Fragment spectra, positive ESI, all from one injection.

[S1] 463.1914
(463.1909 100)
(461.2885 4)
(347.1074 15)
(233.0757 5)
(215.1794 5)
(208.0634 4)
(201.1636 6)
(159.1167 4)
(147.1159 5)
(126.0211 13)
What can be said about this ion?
Ion formula probably C22H32NaO9+. A better scan would help confirm this. (p = 0.77). It comes off at 5.3 min.
Assigned peaks: 463.1909 = C22H32NaO9+ precursor; 347.1074 = C16H20NaO7+ (loss of C6H12O2)

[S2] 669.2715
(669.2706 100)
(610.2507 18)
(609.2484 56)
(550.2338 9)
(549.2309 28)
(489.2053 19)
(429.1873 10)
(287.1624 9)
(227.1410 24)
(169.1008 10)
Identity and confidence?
Ion formula probably C30H46NaO15+. A better scan would help confirm this. (p = 0.72). It comes off at 5.3 min.
Assigned peaks: 669.2706 = C30H46NaO15+ precursor; 609.2484 = C28H42NaO13+ (loss of C2H4O2); 489.2053 = C24H34NaO9+ (loss of C6H12O6); 429.1873 = C22H30NaO7+; 227.1410 = C14H20NaO+

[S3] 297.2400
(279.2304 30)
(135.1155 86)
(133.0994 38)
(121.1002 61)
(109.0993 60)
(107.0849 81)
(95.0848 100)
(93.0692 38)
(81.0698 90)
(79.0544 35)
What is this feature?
Ion formula C18H33O3+; adduct and structure open. A better scan would help confirm this. (p = 0.93). It comes off at 5.4 min.
Assigned peaks: 279.2304 = C18H31O2+ (loss of H2O); 135.1155 = C10H15+ (loss of C8H18O3); 121.1002 = C9H13+ (loss of C9H20O3); 107.0849 = C8H11+ (loss of C10H22O3); 95.0848 = C7H11+; 93.0692 = C7H9+; 81.0698 = C6H9+; 79.0544 = C6H7+

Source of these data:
Organism or sample type: Homo sapiens
Acquired on: maXis
Preparation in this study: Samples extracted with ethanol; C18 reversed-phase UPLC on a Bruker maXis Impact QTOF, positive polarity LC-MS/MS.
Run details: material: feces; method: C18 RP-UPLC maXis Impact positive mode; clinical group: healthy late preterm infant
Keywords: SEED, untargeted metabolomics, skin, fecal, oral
